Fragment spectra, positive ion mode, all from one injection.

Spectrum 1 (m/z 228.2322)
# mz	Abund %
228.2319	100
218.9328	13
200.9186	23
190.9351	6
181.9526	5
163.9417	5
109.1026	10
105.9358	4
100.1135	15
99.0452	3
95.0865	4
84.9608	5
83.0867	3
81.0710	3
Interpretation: Likely inorganic or metal-containing ion. A better scan would help confirm this. Confidence 0.78. Eluted at 8.4 min.

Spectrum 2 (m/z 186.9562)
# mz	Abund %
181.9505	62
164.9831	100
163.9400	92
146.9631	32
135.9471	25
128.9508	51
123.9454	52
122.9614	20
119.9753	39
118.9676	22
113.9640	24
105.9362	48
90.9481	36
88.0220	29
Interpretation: Likely inorganic or metal-containing ion. Confidence 0.80. Eluted at 8.5 min.

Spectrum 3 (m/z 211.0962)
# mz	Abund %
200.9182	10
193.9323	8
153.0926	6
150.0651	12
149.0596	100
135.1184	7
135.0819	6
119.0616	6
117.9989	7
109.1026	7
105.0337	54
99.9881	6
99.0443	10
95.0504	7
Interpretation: Fragments: 149.0596 C9H9O2+, 105.0337 C7H5O+. [M+H]+ of C11H14O4; best candidate, uncertain: 2-(2-Hydroxyethoxy)ethyl benzoate, O=C(OCCOCCO)c1ccccc1. Class: Benzene and substituted derivatives. Confidence 0.54. Eluted at 8.5 min.
Ranked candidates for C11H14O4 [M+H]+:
2-(2-Hydroxyethoxy)ethyl benzoate, O=C(OCCOCCO)c1ccccc1: 0.54
something else: 0.46

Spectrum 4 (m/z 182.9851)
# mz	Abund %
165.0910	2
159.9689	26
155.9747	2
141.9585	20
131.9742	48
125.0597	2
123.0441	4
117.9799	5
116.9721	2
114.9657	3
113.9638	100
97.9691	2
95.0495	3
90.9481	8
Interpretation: Likely inorganic or metal-containing ion. Confidence 0.80. Eluted at 8.5 min.

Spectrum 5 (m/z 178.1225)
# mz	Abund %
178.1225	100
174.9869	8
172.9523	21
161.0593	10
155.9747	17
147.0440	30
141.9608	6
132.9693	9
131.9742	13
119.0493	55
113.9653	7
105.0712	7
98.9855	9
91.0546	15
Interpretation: Mass differences fit C3H9N to 119.0493. Ion formula probably C11H16NO+. Eluted at 8.5 min.

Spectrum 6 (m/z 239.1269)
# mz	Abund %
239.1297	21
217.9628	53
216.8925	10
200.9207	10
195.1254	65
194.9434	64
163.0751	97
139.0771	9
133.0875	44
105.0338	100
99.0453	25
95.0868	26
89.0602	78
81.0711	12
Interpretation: Fragments with one fitting formula: 89.0602 C4H9O2+. Often a marker: 89.0602 (polyethylene glycol unit); isomers are possible. Ranked ion formulas (unconfirmed): C13H19O4+, score 0.50. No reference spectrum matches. Eluted at 8.5 min.

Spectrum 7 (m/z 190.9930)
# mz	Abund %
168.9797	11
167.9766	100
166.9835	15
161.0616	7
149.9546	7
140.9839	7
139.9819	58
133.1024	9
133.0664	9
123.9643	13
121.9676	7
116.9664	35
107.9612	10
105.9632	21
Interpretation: Likely inorganic or metal-containing ion. Confidence 0.80. Eluted at 8.5 min.

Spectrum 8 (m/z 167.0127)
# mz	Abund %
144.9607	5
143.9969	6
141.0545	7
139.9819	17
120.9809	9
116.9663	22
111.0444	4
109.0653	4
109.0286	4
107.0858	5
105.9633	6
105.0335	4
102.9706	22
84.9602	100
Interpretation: Likely inorganic or metal-containing ion. Confidence 0.80. Eluted at 8.5 min.

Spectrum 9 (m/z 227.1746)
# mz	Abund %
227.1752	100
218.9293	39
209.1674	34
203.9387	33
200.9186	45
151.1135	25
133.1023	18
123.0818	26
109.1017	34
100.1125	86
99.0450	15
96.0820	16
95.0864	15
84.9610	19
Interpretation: C12H23N2O2+; most likely C12H22N2O2 as [M+H]+. No structure assigned. Eluted at 8.5 min.

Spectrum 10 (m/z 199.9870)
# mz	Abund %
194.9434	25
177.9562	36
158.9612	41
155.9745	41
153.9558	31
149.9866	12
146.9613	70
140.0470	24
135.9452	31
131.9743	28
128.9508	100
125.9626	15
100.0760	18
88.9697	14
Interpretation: Likely inorganic or metal-containing ion. Confidence 0.80. Eluted at 8.5 min.

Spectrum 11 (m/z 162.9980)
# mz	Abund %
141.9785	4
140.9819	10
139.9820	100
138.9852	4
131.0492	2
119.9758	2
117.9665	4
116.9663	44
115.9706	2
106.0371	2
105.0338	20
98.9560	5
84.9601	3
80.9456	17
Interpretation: Likely inorganic or metal-containing ion. Confidence 0.80. Eluted at 8.5 min.

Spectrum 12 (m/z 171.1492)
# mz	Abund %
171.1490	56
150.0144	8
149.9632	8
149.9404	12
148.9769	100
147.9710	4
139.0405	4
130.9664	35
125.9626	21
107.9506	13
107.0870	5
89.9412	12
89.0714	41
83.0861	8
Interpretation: Ion formula probably C9H19N2O+. A better scan would help confirm this. Much of the strong signal is not assigned to this ion. Eluted at 8.5 min.

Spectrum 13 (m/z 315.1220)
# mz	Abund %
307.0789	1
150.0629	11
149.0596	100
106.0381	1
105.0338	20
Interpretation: [M+H]+ of C18H18O5; probably Diethylene glycol dibenzoate, O=C(OCCOCCOC(=O)c1ccccc1)c1ccccc1 or a near isomer. Confidence 0.89. Eluted at 8.5 min.
Ranked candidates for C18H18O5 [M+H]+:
Diethylene glycol dibenzoate, O=C(OCCOCCOC(=O)c1ccccc1)c1ccccc1: 0.42
something else: 0.58

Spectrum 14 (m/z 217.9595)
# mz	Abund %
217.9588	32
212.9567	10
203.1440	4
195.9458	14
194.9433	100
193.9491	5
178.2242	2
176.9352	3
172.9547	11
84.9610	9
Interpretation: Likely inorganic or metal-containing ion. Confidence 0.80. Eluted at 8.5 min.

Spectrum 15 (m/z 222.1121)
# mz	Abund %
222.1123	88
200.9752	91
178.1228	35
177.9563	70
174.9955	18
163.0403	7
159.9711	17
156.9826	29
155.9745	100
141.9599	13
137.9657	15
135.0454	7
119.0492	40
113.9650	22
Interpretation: Mass differences fit CO2 to 178.1228. Ion formula probably C12H16NO3+. A better scan would help confirm this. Much of the strong signal is not assigned to this ion. Eluted at 8.5 min.

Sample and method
Listed for the study as a whole: Homo sapiens, environmental samples
Acquired on: Orbitrap (Q-Exactive)
Study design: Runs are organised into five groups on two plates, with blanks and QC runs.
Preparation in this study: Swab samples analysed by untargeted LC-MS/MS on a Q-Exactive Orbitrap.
Material: swab
